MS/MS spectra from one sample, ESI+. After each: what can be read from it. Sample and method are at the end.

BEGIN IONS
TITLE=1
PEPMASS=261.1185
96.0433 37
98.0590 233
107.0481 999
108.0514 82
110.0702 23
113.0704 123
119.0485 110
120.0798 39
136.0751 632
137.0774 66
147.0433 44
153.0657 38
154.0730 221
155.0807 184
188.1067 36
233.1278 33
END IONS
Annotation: Likely cyclo(tyrosyl-prolyl), O=C1NC(Cc2ccc(O)cc2)C(=O)N2CCCC12 or a close isomer (C14H16N2O3, [M+H]+). Likely class: Carboxylic acids and derivatives. (p = 0.87). It comes off at 1.9 min.
Possible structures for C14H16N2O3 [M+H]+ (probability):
cyclo(tyrosyl-prolyl), O=C1NC(Cc2ccc(O)cc2)C(=O)N2CCCC12: 87%
O=C1NC2CCCN(C2=O)C1Cc1ccc(O)cc1: 4%
something else: 9%
Fragment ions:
155.0807: C7H11N2O2+
147.0433: C9H7O2+
136.0751: C8H10NO+
119.0485: C8H7O+
113.0704: C5H9N2O+
107.0481: C7H7O+
98.0590: C5H8NO+

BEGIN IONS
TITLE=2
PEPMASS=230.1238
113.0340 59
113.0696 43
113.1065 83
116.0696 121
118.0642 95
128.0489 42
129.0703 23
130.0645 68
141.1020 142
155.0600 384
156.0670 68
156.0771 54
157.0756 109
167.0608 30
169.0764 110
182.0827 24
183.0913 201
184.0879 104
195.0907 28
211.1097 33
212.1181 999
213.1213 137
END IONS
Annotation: Low-mass fragments fit 113.1065 C6H13N2+. It comes off at 1.9 min.

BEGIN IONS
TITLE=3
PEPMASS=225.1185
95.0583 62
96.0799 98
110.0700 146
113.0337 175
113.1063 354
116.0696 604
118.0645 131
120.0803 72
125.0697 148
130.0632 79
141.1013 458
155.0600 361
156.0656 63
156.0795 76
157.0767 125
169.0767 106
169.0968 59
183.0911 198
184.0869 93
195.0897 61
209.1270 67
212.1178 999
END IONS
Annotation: Low-mass fragments fit 116.0696 C5H10NO2+, 113.1063 C6H13N2+. It comes off at 1.9 min.

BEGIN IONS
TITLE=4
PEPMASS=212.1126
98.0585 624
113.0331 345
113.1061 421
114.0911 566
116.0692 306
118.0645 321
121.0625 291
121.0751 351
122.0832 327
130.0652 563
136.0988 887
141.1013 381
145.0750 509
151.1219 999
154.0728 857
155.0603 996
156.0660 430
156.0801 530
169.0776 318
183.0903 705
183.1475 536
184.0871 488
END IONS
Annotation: Low-mass fragments fit 113.1061 C6H13N2+. It comes off at 1.9 min.

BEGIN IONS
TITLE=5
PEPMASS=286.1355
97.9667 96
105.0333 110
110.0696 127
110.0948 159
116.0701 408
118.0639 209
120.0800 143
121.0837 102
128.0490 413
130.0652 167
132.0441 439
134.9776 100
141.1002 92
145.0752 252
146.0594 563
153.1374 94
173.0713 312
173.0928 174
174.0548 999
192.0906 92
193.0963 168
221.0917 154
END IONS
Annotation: Low-mass fragments fit 121.0837 C5H13O3+, 116.0701 C5H10NO2+. It comes off at 2.0 min.

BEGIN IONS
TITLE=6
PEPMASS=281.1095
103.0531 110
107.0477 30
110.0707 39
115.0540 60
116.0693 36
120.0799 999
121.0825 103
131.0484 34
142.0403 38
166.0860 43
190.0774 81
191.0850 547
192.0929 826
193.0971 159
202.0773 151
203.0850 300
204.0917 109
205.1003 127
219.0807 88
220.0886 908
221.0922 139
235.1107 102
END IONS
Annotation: The ion is C13H17N2O5+. A better scan would help confirm this. Some main peaks are unassigned, so the spectrum may be mixed. It comes off at 2.0 min.

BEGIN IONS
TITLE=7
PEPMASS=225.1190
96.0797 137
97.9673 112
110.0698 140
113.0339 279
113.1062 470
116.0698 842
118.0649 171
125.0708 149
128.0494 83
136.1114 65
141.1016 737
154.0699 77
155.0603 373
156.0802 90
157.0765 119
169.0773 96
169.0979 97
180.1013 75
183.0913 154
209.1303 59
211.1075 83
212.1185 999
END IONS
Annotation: Tentative composition C11H17N2O3+. A better scan would help confirm this. (p = 0.67). It comes off at 2.0 min.
Fragment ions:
211.1075: C10H15N2O3+
180.1013: C10H14NO2+
169.0979: C8H13N2O2+
157.0765: C10H9N2+
155.0603: C10H7N2+
141.1016: C7H13N2O+
136.1114: C9H14N+
128.0494: C9H6N+
125.0708: C6H9N2O+
118.0649: C8H8N+
116.0698: C5H10NO2+
113.1062: C6H13N2+
113.0339: C4H5N2O2+
96.0797: C6H10N+

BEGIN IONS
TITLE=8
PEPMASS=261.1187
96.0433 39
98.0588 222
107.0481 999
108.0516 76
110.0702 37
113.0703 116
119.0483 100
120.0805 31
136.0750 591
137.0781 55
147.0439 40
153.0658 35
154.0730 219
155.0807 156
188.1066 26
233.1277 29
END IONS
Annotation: Likely cyclo(tyrosyl-prolyl), O=C1NC(Cc2ccc(O)cc2)C(=O)N2CCCC12 or a close isomer (C14H16N2O3, [M+H]+). (p = 0.87). It comes off at 2.0 min.
Possible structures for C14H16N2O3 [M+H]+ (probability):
cyclo(tyrosyl-prolyl), O=C1NC(Cc2ccc(O)cc2)C(=O)N2CCCC12: 87%
O=C1NC2CCCN(C2=O)C1Cc1ccc(O)cc1: 4%
something else: 9%
Fragment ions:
155.0807: C7H11N2O2+
136.0750: C8H10NO+
119.0483: C8H7O+
113.0703: C5H9N2O+
107.0481: C7H7O+
98.0588: C5H8NO+

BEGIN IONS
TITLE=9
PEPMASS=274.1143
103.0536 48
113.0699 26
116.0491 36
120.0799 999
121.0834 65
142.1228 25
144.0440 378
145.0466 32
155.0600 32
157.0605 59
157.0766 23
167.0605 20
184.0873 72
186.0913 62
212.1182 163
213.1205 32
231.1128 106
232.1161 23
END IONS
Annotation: Formula candidates: C14H16N3O3+ 0.09. It comes off at 2.1 min.

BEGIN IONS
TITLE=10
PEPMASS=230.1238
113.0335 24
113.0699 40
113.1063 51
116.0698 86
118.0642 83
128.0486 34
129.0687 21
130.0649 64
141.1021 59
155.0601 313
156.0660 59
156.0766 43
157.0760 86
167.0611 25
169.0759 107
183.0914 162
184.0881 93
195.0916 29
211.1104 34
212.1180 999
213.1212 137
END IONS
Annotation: Low-mass fragments fit 113.1063 C6H13N2+. It comes off at 2.2 min.

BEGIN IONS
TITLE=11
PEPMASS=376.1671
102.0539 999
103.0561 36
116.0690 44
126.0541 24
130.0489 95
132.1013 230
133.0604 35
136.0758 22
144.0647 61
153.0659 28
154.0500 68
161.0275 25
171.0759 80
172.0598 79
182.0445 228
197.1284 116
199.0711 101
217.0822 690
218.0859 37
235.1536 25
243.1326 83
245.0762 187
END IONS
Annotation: C15H26N3O8+; most likely C15H25N3O8 as [M+H]+. No structure assigned. (p = 0.97). It comes off at 2.2 min.
Possible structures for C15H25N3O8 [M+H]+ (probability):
Asp-Glu-Ile, CCC(C)C(NC(=O)C(CCC(=O)O)NC(=O)C(N)CC(=O)O)C(=O)O: 7%
Asp-Glu-Leu, CC(C)CC(NC(=O)C(CCC(=O)O)NC(=O)C(N)CC(=O)O)C(=O)O: 6%
something else: 87%
Fragment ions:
245.0762: C9H13N2O6+
243.1326: C11H19N2O4+
199.0711: C8H11N2O4+
197.1284: C10H17N2O2+
182.0445: C8H8NO4+
172.0598: C7H10NO4+
171.0759: C7H11N2O3+
154.0500: C7H8NO3+
144.0647: C6H10NO3+
132.1013: C6H14NO2+
130.0489: C5H8NO3+
116.0690: C5H10NO2+
102.0539: C4H8NO2+

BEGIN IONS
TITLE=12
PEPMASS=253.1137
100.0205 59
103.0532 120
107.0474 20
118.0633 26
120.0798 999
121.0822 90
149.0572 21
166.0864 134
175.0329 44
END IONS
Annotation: [M+H]+ of C12H16N2O4; a weak lead is Ser-phe, NC(CO)C(=O)NC(Cc1ccccc1)C(=O)O or something close to it. Likely class: Carboxylic acids and derivatives. (p = 0.66). It comes off at 2.2 min.
Possible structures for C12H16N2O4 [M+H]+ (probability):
Ser-phe, NC(CO)C(=O)NC(Cc1ccccc1)C(=O)O: 66%
something else: 34%
Fragment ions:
166.0864: C9H12NO2+
103.0532: C8H7+

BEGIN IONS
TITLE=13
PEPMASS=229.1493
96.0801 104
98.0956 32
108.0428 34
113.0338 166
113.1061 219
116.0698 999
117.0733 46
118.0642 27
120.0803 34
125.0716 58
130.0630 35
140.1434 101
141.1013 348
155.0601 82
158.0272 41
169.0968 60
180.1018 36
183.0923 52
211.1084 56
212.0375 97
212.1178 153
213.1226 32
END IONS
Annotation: Low-mass fragments fit 140.1434 C9H18N+, 113.1061 C6H13N2+. It comes off at 2.3 min.

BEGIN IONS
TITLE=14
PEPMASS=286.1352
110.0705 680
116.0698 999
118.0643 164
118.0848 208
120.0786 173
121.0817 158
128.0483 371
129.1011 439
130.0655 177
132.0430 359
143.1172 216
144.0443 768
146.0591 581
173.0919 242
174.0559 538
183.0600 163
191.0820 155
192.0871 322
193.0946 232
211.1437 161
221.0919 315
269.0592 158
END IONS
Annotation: Low-mass fragments fit 118.0848 C5H12NO2+, 116.0698 C5H10NO2+. It comes off at 2.4 min.

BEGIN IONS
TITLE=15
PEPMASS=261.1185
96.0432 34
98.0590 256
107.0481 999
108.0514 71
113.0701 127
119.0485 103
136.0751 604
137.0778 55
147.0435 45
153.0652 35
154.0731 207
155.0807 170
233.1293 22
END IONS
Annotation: Likely cyclo(tyrosyl-prolyl), O=C1NC(Cc2ccc(O)cc2)C(=O)N2CCCC12 or a close isomer (C14H16N2O3, [M+H]+). Likely class: Carboxylic acids and derivatives. (p = 0.87). It comes off at 2.4 min.
Possible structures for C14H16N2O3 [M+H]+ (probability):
cyclo(tyrosyl-prolyl), O=C1NC(Cc2ccc(O)cc2)C(=O)N2CCCC12: 87%
O=C1NC2CCCN(C2=O)C1Cc1ccc(O)cc1: 4%
something else: 9%
Fragment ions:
155.0807: C7H11N2O2+
147.0435: C9H7O2+
136.0751: C8H10NO+
119.0485: C8H7O+
113.0701: C5H9N2O+
107.0481: C7H7O+
98.0590: C5H8NO+

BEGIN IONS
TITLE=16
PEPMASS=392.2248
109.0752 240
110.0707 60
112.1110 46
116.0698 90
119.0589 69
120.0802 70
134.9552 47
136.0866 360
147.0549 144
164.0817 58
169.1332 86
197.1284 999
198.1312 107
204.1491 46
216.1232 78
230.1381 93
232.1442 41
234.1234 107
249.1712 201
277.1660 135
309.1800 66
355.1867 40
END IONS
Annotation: Tentative composition C18H34NO8+. The call may need more than this one scan. Some main peaks are unassigned, so the spectrum may be mixed. It comes off at 2.4 min.

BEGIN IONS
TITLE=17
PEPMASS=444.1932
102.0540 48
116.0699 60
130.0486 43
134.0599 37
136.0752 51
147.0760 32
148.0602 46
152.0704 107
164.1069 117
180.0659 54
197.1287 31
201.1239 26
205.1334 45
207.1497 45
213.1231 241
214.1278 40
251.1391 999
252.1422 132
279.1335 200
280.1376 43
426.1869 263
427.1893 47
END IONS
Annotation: Formula candidates: C23H30N3O4S+ 0.26. Low-mass fragments fit 116.0699 C5H10NO2+. It comes off at 2.5 min.

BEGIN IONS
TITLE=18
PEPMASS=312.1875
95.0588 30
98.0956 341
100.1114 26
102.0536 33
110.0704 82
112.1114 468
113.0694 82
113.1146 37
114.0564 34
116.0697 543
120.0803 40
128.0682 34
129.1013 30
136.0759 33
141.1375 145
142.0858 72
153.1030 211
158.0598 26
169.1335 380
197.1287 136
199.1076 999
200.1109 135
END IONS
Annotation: Low-mass fragments fit 153.1030 C8H13N2O+, 141.1375 C8H17N2+, 116.0697 C5H10NO2+, 112.1114 C7H14N+, 98.0956 C6H12N+. It comes off at 2.5 min.

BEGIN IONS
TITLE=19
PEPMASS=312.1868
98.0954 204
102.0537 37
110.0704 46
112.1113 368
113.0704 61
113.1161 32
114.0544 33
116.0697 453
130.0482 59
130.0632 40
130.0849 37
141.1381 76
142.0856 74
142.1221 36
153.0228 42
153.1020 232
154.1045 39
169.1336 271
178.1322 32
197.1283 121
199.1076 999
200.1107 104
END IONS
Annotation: Low-mass fragments fit 141.1381 C8H17N2+, 116.0697 C5H10NO2+, 112.1113 C7H14N+, 98.0954 C6H12N+. It comes off at 2.5 min.

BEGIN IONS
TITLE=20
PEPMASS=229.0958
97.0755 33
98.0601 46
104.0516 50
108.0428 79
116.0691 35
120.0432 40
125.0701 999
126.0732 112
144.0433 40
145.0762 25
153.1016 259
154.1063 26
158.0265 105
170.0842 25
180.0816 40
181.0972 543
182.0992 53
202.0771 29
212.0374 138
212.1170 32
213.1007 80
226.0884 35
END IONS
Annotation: Formula candidates: C13H13N2O2+ 0.59. Under C13H13N2O2+: fragment formulas: 125.0701 C6H9N2O+, 120.0432 C7H6NO+, 108.0428 C6H6NO+, 98.0601 C5H8NO+. It comes off at 2.7 min.

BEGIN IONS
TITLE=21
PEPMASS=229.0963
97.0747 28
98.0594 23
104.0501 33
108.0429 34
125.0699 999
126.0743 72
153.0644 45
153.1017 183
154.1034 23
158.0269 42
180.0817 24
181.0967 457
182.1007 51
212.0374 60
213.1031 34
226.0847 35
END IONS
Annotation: [M+H]+ of C10H16N2O2S; a weak lead is cyclo(methionylpropyl), CSCCC1NC(=O)C2CCCN2C1=O or something close to it. (p = 0.53). It comes off at 2.7 min.
Possible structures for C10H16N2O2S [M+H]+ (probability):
cyclo(methionylpropyl), CSCCC1NC(=O)C2CCCN2C1=O: 53%
something else: 47%
Fragment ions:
181.0967: C9H13N2O2+
158.0269: C6H8NO2S+
153.1017: C8H13N2O+
153.0644: C7H9N2O2+
125.0699: C6H9N2O+

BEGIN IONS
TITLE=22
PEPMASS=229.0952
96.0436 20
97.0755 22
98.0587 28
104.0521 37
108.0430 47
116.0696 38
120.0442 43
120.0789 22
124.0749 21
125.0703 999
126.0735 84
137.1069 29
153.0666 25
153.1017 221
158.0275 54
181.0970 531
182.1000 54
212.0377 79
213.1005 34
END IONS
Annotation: Formula candidates: C13H13N2O2+ 0.52. Under C13H13N2O2+: fragment formulas: 125.0703 C6H9N2O+, 120.0442 C7H6NO+, 108.0430 C6H6NO+. It comes off at 2.8 min.

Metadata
Species: Photorhabdus or Xenorhabdus
Acquired on: impact
Preparation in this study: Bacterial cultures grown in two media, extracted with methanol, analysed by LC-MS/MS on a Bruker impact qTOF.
Method: Bruker impact qTOF LC-MS/MS
Material: bacterial culture extract
Extract: methanol
Project: PhotoXeno Thai screen
